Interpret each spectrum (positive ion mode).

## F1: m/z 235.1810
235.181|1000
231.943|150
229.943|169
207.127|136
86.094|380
Tentative composition C14H23N2O+. Elutes at 0.8 min.

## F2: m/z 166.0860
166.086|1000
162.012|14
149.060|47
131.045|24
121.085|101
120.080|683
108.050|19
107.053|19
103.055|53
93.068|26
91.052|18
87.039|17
Ion formula C9H12NO2+; adduct and structure open. A better scan would help confirm this. Elutes at 0.8 min.
Peaks:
  103.055 = C8H7+ loss of CH5NO2
  120.080 = C8H10N+ loss of CH2O2
  149.060 = C9H9O2+ loss of NH3
  166.086 = precursor

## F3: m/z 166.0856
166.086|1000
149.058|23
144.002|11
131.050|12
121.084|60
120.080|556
Tentative composition C9H12NO2+. A better scan would help confirm this. Elutes at 0.8 min.
Peaks:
  120.080 = C8H10N+ loss of CH2O2
  166.086 = precursor
Candidates, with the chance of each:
  Cinnamic acid, O=C(O)C=Cc1ccccc1 as [M+NH4]+: 0.26
  Phenylalanine, NC(Cc1ccccc1)C(=O)O as [M+H]+: 0.05
  not listed: 0.69

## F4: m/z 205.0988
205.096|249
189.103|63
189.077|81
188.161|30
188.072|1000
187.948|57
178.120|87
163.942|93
Tentative composition C11H13N2O2+. A better scan would help confirm this. Elutes at 1.1 min.

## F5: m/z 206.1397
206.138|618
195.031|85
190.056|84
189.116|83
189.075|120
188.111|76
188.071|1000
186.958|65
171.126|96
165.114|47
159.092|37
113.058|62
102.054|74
Ion formula C9H20NO4+; adduct and structure open. A better scan would help confirm this. Much of the strong signal is not assigned to this ion. Elutes at 1.3 min.

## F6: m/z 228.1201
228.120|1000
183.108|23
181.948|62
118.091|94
Tentative composition C9H19NNaO4+. Another ion of the same compound would help confirm this. Elutes at 1.3 min.

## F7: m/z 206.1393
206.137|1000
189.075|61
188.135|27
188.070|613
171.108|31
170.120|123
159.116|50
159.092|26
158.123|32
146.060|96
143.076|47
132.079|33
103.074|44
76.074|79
Ion formula C9H20NO4+; adduct and structure open. Elutes at 1.3 min.

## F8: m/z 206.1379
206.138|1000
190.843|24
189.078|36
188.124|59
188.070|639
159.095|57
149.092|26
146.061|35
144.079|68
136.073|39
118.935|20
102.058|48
Ion formula C9H20NO4+; adduct and structure open. A better scan would help confirm this. Elutes at 1.3 min.

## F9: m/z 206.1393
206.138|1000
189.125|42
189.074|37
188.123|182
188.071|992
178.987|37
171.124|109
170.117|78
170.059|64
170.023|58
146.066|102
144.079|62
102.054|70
Tentative composition C9H20NO4+. Much of the strong signal is not assigned to this ion. Elutes at 1.3 min.

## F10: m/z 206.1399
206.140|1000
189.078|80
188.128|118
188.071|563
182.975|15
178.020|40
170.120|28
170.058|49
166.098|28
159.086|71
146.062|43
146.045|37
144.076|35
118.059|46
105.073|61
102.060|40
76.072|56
Ion formula C9H20NO4+; adduct and structure open. Elutes at 1.4 min.

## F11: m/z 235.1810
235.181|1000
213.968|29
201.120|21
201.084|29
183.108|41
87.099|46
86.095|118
Tentative composition C14H23N2O+. A better scan would help confirm this. Elutes at 1.4 min.

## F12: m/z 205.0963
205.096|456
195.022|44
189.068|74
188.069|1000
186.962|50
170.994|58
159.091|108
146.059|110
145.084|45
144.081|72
Tentatively Tryptophan, NC(Cc1c[nH]c2ccccc12)C(=O)O or a related isomer (C11H12N2O2, [M+H]+). A better scan would help confirm this. Elutes at 1.6 min.
Peaks:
  144.081 = C10H10N+ loss of CH3NO2
  159.091 = C10H11N2+ loss of CH2O2
  188.069 = C11H10NO2+ loss of NH3
  205.096 = precursor
Candidates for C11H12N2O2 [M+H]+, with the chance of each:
  Tryptophan, NC(Cc1c[nH]c2ccccc12)C(=O)O: 0.41
  2-(1H-indol-3-ylmethylamino)acetic acid, O=C(O)CNCc1c[nH]c2ccccc12: 0.09
  not listed: 0.50

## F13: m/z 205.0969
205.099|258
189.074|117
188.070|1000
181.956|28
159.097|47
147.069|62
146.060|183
Likely Tryptophan, NC(Cc1c[nH]c2ccccc12)C(=O)O (C11H12N2O2, [M+H]+). Likely class: Indoles and derivatives. Elutes at 1.7 min.
Peaks:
  146.060 = C9H8NO+ loss of C2H5NO
  188.070 = C11H10NO2+ loss of NH3
  205.099 = precursor
Candidates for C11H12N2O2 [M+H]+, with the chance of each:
  Tryptophan, NC(Cc1c[nH]c2ccccc12)C(=O)O: 0.77
  not listed: 0.23

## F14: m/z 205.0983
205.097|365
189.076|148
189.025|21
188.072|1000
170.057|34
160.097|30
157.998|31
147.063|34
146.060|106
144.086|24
Ion formula C11H13N2O2+; adduct and structure open. A better scan would help confirm this. Elutes at 1.7 min.

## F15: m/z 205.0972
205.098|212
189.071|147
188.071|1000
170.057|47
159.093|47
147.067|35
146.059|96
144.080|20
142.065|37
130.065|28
Likely Tryptophan, NC(Cc1c[nH]c2ccccc12)C(=O)O (C11H12N2O2, [M+H]+). Likely class: Indoles and derivatives. Elutes at 1.7 min.
Peaks:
  146.059 = C9H8NO+ loss of C2H5NO
  159.093 = C10H11N2+ tryptophan immonium
  188.071 = C11H10NO2+ loss of NH3
  205.098 = precursor
Candidates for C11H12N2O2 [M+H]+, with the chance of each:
  Tryptophan, NC(Cc1c[nH]c2ccccc12)C(=O)O: 0.82
  not listed: 0.18

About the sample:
Species: Homo sapiens
MS platform: maXis
Preparation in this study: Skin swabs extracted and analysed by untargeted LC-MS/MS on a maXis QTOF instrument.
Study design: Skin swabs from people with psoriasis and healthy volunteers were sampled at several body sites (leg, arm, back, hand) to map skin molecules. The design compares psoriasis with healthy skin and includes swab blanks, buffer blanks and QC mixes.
Clinical group: psoriasis
Material: skin swab
Title: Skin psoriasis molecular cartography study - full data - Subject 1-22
